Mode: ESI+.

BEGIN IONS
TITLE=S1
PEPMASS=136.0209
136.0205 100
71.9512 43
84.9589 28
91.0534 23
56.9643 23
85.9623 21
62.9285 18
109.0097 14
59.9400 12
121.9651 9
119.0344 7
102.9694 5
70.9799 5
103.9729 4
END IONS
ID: Tentative composition C7H6NS+. The call may need more than this one scan. Some main peaks are unassigned, so the spectrum may be mixed. tR 8.4 min.

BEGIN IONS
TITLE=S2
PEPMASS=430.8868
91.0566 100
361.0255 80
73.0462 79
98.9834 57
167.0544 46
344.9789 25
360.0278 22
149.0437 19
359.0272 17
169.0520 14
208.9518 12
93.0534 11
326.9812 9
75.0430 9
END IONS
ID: Small ions: 93.0534 C3H9O3+, 75.0430 C3H7O2+. tR 8.3 min.

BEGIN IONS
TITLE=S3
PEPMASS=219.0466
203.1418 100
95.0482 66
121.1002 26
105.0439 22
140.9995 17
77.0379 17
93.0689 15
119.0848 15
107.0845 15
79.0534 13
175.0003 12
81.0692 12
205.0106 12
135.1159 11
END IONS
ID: Diphenylsulfone, O=S(=O)(c1ccccc1)c1ccccc1; C12H10O2S, [M+H]+. No standard was run. tR 8.4 min.

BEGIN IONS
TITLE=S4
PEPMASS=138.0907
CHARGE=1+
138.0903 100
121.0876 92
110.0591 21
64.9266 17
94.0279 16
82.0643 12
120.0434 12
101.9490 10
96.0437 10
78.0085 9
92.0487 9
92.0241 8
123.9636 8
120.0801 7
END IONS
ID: Ion C8H12NO+, likely [M+H]+ of C8H11NO; structure open. tR 8.2 min.
Annotated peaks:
  82.0643 C5H8N+ (loss of C3H4O)
  92.0487 C6H6N+ (loss of C2H6O)
  94.0279 C5H4NO+ (loss of C3H8)
  96.0437 C5H6NO+ (loss of C3H6)
  110.0591 C6H8NO+ (loss of C2H4)
  120.0801 C8H10N+ (loss of H2O)
  121.0876 C8H11N+•
  138.0903 C8H12NO+ (precursor)

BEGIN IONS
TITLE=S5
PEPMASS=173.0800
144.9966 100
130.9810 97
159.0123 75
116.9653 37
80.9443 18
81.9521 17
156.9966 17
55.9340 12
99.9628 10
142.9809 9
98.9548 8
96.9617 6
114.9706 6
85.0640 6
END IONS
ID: Tentative composition C8H13O4+. The call may need more than this one scan. Some main peaks are unassigned, so the spectrum may be mixed. tR 7.6 min.

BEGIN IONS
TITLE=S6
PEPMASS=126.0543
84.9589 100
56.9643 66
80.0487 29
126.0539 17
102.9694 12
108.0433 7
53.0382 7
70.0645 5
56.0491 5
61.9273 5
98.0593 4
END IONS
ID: Ion C6H8NO2+, likely [M+H]+ of C6H7NO2; structure open. Some main peaks are unassigned, so the spectrum may be mixed. tR 8.5 min.

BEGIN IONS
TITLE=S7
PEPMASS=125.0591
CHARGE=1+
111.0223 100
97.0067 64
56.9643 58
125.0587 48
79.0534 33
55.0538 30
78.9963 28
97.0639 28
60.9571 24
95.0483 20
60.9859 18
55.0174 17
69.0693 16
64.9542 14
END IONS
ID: Ion C7H9O2+, likely [M+H]+ of C7H8O2; structure open. Some main peaks are unassigned, so the spectrum may be mixed. tR 8.1 min.

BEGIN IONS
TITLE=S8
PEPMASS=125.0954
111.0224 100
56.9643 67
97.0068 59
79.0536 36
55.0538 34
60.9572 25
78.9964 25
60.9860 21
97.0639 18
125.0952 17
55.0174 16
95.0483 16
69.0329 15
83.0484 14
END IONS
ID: Ion C8H13O+, likely [M+H]+ of C8H12O; structure open. Some main peaks are unassigned, so the spectrum may be mixed. tR 7.8 min.

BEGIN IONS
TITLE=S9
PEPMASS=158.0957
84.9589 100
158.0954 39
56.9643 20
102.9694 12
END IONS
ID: Tentative composition C11H12N+. The call may need more than this one scan. Some main peaks are unassigned, so the spectrum may be mixed. tR 7.3 min.

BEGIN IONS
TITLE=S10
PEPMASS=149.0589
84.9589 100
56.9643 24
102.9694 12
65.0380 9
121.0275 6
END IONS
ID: Tentative composition C9H9O2+. Some main peaks are unassigned, so the spectrum may be mixed. tR 8.3 min.

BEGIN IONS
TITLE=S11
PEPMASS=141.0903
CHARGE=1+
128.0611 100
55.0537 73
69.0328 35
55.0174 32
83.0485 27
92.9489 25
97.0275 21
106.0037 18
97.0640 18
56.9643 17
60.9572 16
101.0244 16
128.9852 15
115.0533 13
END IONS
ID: Ion C8H13O2+, likely [M+H]+ of C8H12O2; structure open. Some main peaks are unassigned, so the spectrum may be mixed. tR 8.2 min.

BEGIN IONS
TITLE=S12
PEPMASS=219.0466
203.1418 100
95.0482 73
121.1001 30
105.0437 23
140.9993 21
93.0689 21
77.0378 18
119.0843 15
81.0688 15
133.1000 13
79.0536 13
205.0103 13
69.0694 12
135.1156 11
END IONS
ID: The ion is C12H11O2S+. tR 8.0 min.

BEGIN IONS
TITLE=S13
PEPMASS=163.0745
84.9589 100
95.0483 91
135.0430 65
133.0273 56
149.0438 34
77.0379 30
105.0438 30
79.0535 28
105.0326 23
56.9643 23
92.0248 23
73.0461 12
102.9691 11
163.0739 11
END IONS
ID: The ion is C10H11O2+. tR 7.3 min.
Possible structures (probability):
  Allyl benzoate, C=CCOC(=O)c1ccccc1 as [M+H]+: 0.08
  Ethyl 2-methoxybenzoate, CCOC(=O)c1ccccc1OC as [M+H-H2O]+: 0.06
  something else: 0.86
Annotated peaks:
  77.0379 C6H5+ (loss of C4H6O2)
  79.0535 C6H7+ (loss of C4H4O2)
  92.0248 C6H4O+•
  95.0483 C6H7O+ (loss of C4H4O)
  105.0326 C7H5O+ (loss of C3H6O)
  133.0273 C8H5O2+ (loss of C2H6)
  135.0430 C8H7O2+ (loss of C2H4)
  163.0739 C10H11O2+ (precursor)

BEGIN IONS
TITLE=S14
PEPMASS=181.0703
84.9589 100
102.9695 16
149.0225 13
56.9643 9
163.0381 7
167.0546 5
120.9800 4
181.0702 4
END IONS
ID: Tentative composition C7H9N4O2+. A better scan would help confirm this. Some main peaks are unassigned, so the spectrum may be mixed. tR 7.8 min.

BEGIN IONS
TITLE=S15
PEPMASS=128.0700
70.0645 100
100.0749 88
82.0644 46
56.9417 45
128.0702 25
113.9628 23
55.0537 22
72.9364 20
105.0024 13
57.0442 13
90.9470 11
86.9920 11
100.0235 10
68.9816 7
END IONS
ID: Formula candidates: C6H10NO2+ 0.77. If right, neutral C6H9NO2, [M+H]+. Assuming C6H10NO2+: fragments: 100.0749 C5H10NO+, 82.0644 C5H8N+, 70.0645 C4H8N+, 55.0537 C4H7+. Neutral losses: CO to 100.0749, CH2O2 to 82.0644. tR 7.5 min.

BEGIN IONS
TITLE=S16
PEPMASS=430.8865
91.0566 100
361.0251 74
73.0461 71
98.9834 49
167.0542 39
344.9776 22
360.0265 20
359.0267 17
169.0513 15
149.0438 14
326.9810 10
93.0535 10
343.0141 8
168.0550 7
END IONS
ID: Small ions: 93.0535 C3H9O3+. tR 7.8 min.

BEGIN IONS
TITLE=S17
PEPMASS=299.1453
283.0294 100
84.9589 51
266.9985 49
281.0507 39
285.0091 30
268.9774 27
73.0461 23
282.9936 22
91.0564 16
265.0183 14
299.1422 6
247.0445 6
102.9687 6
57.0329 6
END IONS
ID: Small ions: 57.0329 C3H5O+. tR 7.9 min.

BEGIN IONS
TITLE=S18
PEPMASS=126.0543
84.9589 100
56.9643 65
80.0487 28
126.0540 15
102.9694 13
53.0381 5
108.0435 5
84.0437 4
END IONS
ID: Ion C6H8NO2+, likely [M+H]+ of C6H7NO2; structure open. Some main peaks are unassigned, so the spectrum may be mixed. tR 8.0 min.

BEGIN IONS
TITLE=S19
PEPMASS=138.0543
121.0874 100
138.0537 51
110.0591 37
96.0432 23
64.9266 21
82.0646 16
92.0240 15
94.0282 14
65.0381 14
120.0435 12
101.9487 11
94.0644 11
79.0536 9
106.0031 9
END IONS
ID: The ion is C7H8NO2+. tR 8.2 min.
Annotated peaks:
  65.0381 C5H5+ (loss of C2H3NO2)
  79.0536 C6H7+ (loss of CHNO2)
  82.0646 C5H8N+ (loss of C2O2)
  92.0240 C6H4O+•
  94.0282 C5H4NO+ (loss of C2H4O)
  94.0644 C6H8N+ (loss of CO2)
  96.0432 C5H6NO+ (loss of C2H2O)
  110.0591 C6H8NO+ (loss of CO)
  120.0435 C7H6NO+ (loss of H2O)
  138.0537 C7H8NO2+ (precursor)

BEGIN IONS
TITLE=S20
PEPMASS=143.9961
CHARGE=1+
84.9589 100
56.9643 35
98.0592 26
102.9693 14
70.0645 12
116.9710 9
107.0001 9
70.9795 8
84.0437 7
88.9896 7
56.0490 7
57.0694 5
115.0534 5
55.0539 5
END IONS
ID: No confident match or formula. tR 7.4 min.

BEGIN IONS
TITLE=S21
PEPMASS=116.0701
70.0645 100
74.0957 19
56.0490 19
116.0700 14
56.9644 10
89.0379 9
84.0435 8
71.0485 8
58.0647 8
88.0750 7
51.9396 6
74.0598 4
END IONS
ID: [M+H]+ of C5H9NO2; best candidate, uncertain: Proline, O=C(O)C1CCCN1. Likely class: Carboxylic acids and derivatives. tR 8.4 min.
Possible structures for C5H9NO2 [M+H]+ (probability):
  Proline, O=C(O)C1CCCN1: 0.69
  something else: 0.31
Annotated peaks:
  56.0490 C3H6N+ (loss of C2H4O2)
  58.0647 C3H8N+ (loss of C2H2O2)
  70.0645 C4H8N+ (loss of CH2O2)
  71.0485 C4H7O+ (loss of CH3NO)
  74.0598 C3H8NO+ (loss of C2H2O)
  84.0435 C4H6NO+ (loss of CH4O)
  88.0750 C4H10NO+ (loss of CO)
  116.0700 C5H10NO2+ (precursor)

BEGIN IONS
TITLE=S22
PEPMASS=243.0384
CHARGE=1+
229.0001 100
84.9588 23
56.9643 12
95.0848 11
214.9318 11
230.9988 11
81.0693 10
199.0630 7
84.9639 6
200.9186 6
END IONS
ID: Not annotated. tR 8.4 min.

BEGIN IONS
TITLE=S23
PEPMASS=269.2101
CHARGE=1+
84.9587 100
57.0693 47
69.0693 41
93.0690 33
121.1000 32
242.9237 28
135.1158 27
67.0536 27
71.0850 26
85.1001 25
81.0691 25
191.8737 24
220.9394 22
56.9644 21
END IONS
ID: Tentative composition C16H29O3+. tR 8.3 min.
Possible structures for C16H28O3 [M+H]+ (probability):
  COC(C)(C)CCCC(C)CC=CC(C)=CC(=O)O: 0.17
  3-oxo-2-pentyl-cyclopentanehexanoic acid, CCCCCC1C(=O)CCC1CCCCCC(=O)O: 0.06
  something else: 0.77
Annotated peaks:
  57.0693 C4H9+
  67.0536 C5H7+
  69.0693 C5H9+
  71.0850 C5H11+
  81.0691 C6H9+
  85.1001 C6H13+
  93.0690 C7H9+
  121.1000 C9H13+
  135.1158 C10H15+

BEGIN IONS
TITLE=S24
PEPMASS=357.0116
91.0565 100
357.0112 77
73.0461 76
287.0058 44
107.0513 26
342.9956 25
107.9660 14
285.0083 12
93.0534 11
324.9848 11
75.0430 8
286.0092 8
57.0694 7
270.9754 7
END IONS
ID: Neutral losses: CH4O to 324.9848. Small ions: 93.0534 C3H9O3+, 75.0430 C3H7O2+, 57.0694 C4H9+. tR 8.4 min.

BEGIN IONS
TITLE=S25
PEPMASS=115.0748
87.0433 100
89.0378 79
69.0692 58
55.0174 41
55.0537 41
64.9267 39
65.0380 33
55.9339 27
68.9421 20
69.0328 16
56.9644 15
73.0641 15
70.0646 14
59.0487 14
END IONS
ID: Neutral losses: C2H4 to 87.0433, CH2O2 to 69.0692, C2H6O to 69.0328, C2H4O2 to 55.0537. Small ions: 87.0433 C4H7O2+, 70.0646 C4H8N+, 69.0692 C5H9+, 59.0487 C3H7O+, 55.0537 C4H7+, 55.0174 C3H3O+. tR 8.2 min.

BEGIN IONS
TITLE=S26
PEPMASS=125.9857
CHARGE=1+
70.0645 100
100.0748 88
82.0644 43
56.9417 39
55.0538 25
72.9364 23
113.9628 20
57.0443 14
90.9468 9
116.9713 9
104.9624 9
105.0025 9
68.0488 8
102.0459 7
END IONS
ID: No confident match or formula. tR 8.0 min.

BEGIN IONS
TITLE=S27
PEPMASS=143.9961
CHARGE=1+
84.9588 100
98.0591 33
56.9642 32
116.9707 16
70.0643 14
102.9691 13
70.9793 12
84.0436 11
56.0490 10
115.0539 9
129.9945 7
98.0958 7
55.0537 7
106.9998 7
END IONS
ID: No confident match or formula. tR 8.2 min.

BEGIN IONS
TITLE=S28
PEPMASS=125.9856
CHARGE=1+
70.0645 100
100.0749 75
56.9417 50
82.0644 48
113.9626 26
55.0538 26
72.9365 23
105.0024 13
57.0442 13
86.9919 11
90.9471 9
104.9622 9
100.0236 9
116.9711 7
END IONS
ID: Not annotated. tR 7.4 min.

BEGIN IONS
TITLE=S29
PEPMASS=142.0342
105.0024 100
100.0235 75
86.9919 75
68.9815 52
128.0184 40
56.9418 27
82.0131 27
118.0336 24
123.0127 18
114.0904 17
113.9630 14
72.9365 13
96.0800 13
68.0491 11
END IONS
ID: Neutral losses: C2H2O to 100.0235, C2H4O2 to 82.0131. tR 7.5 min.

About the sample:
Acquired on: Orbitrap Fusion Lumos
Method: C18 HSS T3, positive mode
Run type: blank
Data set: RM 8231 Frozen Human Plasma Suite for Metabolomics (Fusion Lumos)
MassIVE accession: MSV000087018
